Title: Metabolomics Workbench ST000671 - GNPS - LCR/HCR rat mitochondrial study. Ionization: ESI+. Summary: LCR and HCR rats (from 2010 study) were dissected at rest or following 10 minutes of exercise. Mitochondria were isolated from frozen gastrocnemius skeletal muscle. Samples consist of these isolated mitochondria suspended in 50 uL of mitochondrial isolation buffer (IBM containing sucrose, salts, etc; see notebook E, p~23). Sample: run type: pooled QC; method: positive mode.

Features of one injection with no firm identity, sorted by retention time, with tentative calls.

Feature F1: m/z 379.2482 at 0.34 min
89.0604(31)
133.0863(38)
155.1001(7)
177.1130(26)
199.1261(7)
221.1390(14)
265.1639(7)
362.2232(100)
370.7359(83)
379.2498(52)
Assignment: Precursor loses NH3 to 362.2232. By mass alone: 133.0863 C6H13O3+, 89.0604 C4H9O2+.

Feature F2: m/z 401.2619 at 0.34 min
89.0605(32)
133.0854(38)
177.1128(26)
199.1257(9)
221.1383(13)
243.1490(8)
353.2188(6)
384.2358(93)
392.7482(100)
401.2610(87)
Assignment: Precursor loses NH3 to 384.2358. By mass alone: 89.0605 C4H9O2+.

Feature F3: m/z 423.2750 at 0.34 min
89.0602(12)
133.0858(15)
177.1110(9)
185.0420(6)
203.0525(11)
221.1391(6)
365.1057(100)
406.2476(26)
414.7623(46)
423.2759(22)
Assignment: Precursor loses NH3 to 406.2476. By mass alone: 89.0602 C4H9O2+.

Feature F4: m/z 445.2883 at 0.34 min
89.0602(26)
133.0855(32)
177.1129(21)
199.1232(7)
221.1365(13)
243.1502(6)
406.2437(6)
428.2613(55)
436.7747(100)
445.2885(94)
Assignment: Precursor loses NH3 to 428.2613. By mass alone: 89.0602 C4H9O2+.

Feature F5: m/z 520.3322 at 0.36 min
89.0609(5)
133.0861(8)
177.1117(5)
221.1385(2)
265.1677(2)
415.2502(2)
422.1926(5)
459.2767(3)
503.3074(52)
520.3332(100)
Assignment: Peaks explained: 503.3074 C22H47O12+, 177.1117 C8H17O4+, 133.0861 C6H13O3+. [M+NH4]+ of C22H46O12, probably undecaethylene glycol, OCCOCCOCCOCCOCCOCCOCCOCCOCCOCCOCCO. Likely class: Organooxygen compounds.
Chance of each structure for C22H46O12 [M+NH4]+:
  undecaethylene glycol, OCCOCCOCCOCCOCCOCCOCCOCCOCCOCCOCCO: 0.84
  not listed: 0.16

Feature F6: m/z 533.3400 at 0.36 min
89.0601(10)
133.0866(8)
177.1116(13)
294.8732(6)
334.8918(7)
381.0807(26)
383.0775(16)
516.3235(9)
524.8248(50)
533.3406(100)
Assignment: By mass alone: 133.0866 C6H13O3+, 89.0601 C4H9O2+.

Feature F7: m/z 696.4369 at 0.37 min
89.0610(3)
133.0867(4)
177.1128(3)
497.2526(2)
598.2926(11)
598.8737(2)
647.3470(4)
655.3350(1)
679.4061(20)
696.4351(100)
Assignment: Tentative composition C30H66NO16+.

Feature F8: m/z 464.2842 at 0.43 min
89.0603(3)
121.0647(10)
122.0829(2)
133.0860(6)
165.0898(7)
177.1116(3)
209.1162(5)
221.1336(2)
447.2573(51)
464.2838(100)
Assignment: Peaks explained: 447.2573 C22H39O9+, 121.0647 C8H9O+. [M+NH4]+ of C22H38O9, probably OCCOCCOCCOCCOCCOCCOCCOCCOc1ccccc1.
Chance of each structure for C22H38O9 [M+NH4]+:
  OCCOCCOCCOCCOCCOCCOCCOCCOc1ccccc1: 0.73
  not listed: 0.27

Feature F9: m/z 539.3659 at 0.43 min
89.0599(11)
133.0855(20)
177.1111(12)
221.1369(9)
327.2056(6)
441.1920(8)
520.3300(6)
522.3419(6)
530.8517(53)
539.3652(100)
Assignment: Precursor loses NH3 to 522.3419. By mass alone: 89.0599 C4H9O2+.

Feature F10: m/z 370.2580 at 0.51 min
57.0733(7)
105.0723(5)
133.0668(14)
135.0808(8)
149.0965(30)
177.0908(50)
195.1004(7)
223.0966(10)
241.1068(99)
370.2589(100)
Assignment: Assigned ions: 241.1068 C12H17O5+, 177.0908 C11H13O2+, 149.0965 C10H13O+. C20H36NO5+; most likely C20H32O5 as [M+NH4]+. No structure assigned.
Chance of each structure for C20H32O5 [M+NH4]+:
  CC(C)(C)CC(C)(C)c1ccc(OCCOCCOCC(=O)O)cc1 (in silico): 0.13
  CCCCCC(C)(C)c1ccc(OCCOCCOCC(=O)O)cc1: 0.10
  2-[2-[2-(4-octylphenoxy)ethoxy]ethoxy]acetic acid, CCCCCCCCc1ccc(OCCOCCOCC(=O)O)cc1: 0.03
  not listed: 0.74

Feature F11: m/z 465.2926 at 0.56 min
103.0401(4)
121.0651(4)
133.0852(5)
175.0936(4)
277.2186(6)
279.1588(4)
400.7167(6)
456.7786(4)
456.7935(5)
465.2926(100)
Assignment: By mass alone: 103.0401 C4H7O3+.

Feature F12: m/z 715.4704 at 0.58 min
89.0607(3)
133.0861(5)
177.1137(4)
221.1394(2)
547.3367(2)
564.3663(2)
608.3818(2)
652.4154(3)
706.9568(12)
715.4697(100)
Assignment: By mass alone: 89.0607 C4H9O2+.

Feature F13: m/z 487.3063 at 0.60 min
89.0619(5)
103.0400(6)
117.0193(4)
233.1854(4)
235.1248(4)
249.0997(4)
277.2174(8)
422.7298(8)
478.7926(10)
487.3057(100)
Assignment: By mass alone: 117.0193 C4H5O4+, 103.0400 C4H7O3+.

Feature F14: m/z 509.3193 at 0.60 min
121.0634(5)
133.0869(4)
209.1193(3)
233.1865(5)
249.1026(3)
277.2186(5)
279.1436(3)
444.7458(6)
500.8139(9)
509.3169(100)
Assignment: By mass alone: 133.0869 C6H13O3+.

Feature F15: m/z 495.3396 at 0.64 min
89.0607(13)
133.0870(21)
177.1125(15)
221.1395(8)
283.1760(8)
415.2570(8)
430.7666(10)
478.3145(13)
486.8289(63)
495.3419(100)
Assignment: Precursor loses NH3 to 478.3145. By mass alone: 133.0870 C6H13O3+, 89.0607 C4H9O2+.

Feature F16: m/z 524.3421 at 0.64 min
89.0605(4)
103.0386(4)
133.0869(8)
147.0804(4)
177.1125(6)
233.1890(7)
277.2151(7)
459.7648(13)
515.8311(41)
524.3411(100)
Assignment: By mass alone: 133.0869 C6H13O3+, 103.0386 C4H7O3+, 89.0605 C4H9O2+.

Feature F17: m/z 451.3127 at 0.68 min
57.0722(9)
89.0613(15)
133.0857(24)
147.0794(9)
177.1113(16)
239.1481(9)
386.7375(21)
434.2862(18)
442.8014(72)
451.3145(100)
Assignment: Precursor loses NH3 to 434.2862.

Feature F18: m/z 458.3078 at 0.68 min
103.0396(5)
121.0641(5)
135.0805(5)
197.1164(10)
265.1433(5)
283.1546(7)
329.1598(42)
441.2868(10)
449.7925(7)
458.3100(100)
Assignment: Peaks explained: 441.2868 C24H41O7+, 329.1598 C16H25O7+, 283.1546 C15H23O5+, 197.1164 C11H17O3+. C24H44NO7+; most likely C24H40O7 as [M+NH4]+. No structure assigned.
Chance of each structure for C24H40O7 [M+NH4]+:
  CC(C)(C)CC(C)(C)c1ccc(OCCOCCOCCOCCOCC(=O)O)cc1 (in silico): 0.12
  CCCCCC(C)(C)c1ccc(OCCOCCOCCOCCOCC(=O)O)cc1: 0.10
  not listed: 0.78

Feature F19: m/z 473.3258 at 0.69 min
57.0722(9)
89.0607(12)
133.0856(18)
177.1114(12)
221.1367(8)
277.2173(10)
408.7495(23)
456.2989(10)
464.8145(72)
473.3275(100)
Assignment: Precursor loses NH3 to 456.2989. By mass alone: 89.0607 C4H9O2+.

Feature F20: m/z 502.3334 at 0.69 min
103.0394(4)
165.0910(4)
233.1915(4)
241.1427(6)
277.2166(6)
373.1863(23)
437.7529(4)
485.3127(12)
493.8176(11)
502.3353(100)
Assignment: Assigned ions: 485.3127 C26H45O8+, 373.1863 C18H29O8+, 277.2166 C18H29O2+, 241.1427 C13H21O4+. [M+NH4]+ of C26H44O8; best candidate, uncertain: CC(C)(C)CC(C)(C)c1ccc(OCCOCCOCCOCCOCCOCC(=O)O)cc1.
Chance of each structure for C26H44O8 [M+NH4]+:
  CC(C)(C)CC(C)(C)c1ccc(OCCOCCOCCOCCOCCOCC(=O)O)cc1: 0.56
  CCCCCCCCc1ccc(OCCOCCOCCOCCOCCOCC(=O)O)cc1: 0.09
  CCCCCC(C)(C)c1ccc(OCCOCCOCCOCCOCCOCC(=O)O)cc1: 0.08
  not listed: 0.27

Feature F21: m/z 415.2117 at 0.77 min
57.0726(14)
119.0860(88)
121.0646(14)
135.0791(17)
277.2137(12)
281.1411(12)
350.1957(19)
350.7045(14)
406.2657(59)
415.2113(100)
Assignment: Tentative composition C24H31O6+. This scan alone may not settle the call.

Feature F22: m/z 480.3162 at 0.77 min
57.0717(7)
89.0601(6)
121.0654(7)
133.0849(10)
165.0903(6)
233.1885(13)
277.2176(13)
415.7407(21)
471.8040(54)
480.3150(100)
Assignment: By mass alone: 121.0654 C8H9O+, 89.0601 C4H9O2+.

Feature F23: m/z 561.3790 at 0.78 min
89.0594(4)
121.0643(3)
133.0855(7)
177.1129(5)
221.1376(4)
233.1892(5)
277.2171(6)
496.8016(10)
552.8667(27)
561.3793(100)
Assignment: By mass alone: 89.0594 C4H9O2+.

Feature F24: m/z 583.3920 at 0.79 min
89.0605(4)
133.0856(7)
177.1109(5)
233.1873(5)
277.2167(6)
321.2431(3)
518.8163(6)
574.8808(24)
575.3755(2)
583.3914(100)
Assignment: By mass alone: 89.0605 C4H9O2+.

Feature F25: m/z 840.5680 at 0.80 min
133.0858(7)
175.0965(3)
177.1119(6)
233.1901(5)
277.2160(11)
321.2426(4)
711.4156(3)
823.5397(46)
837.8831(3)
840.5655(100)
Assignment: Main product ions: 823.5397 C42H79O15+, 277.2160 C18H29O2+, 177.1119 C8H17O4+, 133.0858 C6H13O3+. [M+NH4]+ of C42H78O15; best candidate, uncertain: Triton X-100.14, CC(C)(C)CC(C)(C)c1ccc(OCCOCCOCCOCCOCCOCCOCCOCCOCCOCCOCCOCCOCCOCCO)cc1.
Chance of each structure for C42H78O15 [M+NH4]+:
  Triton X-100.14, CC(C)(C)CC(C)(C)c1ccc(OCCOCCOCCOCCOCCOCCOCCOCCOCCOCCOCCOCCOCCOCCO)cc1: 0.59
  CCCCCCCCc1ccc(OCCOCCOCCOCCOCCOCCOCCOCCOCCOCCOCCOCCOCCOCCO)cc1: 0.06
  not listed: 0.35

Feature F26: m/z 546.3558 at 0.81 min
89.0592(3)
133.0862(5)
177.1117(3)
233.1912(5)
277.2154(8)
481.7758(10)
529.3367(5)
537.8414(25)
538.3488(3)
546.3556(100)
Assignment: By mass alone: 89.0592 C4H9O2+.

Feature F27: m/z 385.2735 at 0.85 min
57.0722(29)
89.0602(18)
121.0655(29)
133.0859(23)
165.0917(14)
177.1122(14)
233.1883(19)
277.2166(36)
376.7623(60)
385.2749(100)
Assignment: Tentative composition C22H38FO4+.
Chance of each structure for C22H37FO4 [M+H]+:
  CC(C)(C)CC(C)(C)c1ccc(OCCOCCOCCOCCF)cc1 (in silico): 0.19
  not listed: 0.81

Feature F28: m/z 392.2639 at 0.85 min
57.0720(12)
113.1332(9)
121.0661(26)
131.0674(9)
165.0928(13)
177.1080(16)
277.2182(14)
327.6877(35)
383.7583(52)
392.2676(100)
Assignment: By mass alone: 113.1332 C8H17+.

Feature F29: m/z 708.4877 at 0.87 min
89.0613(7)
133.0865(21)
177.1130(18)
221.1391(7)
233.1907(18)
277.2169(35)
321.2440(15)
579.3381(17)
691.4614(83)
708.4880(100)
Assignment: Fragment formulas: 691.4614 C36H67O12+, 277.2169 C18H29O2+, 233.1907 C16H25O+, 133.0865 C6H13O3+. [M+NH4]+ of C36H66O12; best candidate, uncertain: Octoxynol-11, CC(C)(C)CC(C)(C)c1ccc(OCCOCCOCCOCCOCCOCCOCCOCCOCCOCCOCCO)cc1.
Chance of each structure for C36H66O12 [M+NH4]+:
  Octoxynol-11, CC(C)(C)CC(C)(C)c1ccc(OCCOCCOCCOCCOCCOCCOCCOCCOCCOCCOCCO)cc1: 0.56
  CCCCCCCCc1ccc(OCCOCCOCCOCCOCCOCCOCCOCCOCCOCCOCCO)cc1: 0.08
  not listed: 0.36

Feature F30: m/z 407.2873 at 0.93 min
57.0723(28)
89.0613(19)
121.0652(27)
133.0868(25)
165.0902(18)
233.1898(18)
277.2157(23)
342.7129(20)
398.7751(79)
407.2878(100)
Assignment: By mass alone: 133.0868 C6H13O3+, 121.0652 C8H9O+.

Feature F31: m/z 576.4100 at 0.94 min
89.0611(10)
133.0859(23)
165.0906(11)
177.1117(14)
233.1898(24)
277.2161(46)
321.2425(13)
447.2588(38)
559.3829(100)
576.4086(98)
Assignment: Fragments: 559.3829 C30H55O9+, 447.2588 C22H39O9+, 277.2161 C18H29O2+, 233.1898 C16H25O+, 177.1117 C8H17O4+, 133.0859 C6H13O3+. [M+NH4]+ of C30H54O9, probably Anapoe-X-114, CC(C)(C)CC(C)(C)c1ccc(OCCOCCOCCOCCOCCOCCOCCOCCO)cc1. Likely class: Benzene and substituted derivatives.
Chance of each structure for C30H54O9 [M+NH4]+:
  Anapoe-X-114, CC(C)(C)CC(C)(C)c1ccc(OCCOCCOCCOCCOCCOCCOCCOCCO)cc1: 0.72
  CCCCCCCCc1ccc(OCCOCCOCCOCCOCCOCCOCCOCCO)cc1: 0.04
  not listed: 0.24

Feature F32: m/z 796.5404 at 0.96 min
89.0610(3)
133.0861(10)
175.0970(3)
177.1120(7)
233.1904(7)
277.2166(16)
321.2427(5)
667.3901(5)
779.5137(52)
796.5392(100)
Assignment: [M+NH4]+ of C40H74O14; best candidate, uncertain: Triton X-100.13, CC(C)(C)CC(C)(C)c1ccc(OCCOCCOCCOCCOCCOCCOCCOCCOCCOCCOCCOCCOCCO)cc1.
Chance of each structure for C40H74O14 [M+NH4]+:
  Triton X-100.13, CC(C)(C)CC(C)(C)c1ccc(OCCOCCOCCOCCOCCOCCOCCOCCOCCOCCOCCOCCOCCO)cc1: 0.66
  not listed: 0.34

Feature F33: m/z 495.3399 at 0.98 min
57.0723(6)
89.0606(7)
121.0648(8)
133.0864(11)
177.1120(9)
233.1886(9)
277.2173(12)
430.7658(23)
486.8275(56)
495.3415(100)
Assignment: By mass alone: 133.0864 C6H13O3+, 89.0606 C4H9O2+.

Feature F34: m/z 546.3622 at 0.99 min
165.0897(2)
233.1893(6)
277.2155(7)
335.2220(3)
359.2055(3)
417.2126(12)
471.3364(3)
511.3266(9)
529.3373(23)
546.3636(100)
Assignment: C28H52NO9+; most likely C28H48O9 as [M+NH4]+. No structure assigned. This scan alone may not settle the call.
Chance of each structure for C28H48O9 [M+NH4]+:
  CC(C)(C)CC(C)(C)c1ccc(OCCOCCOCCOCCOCCOCCOCC(=O)O)cc1 (in silico): 0.15
  CCCCCCCCc1ccc(OCCOCCOCCOCCOCCOCCOCC(=O)O)cc1: 0.08
  not listed: 0.77
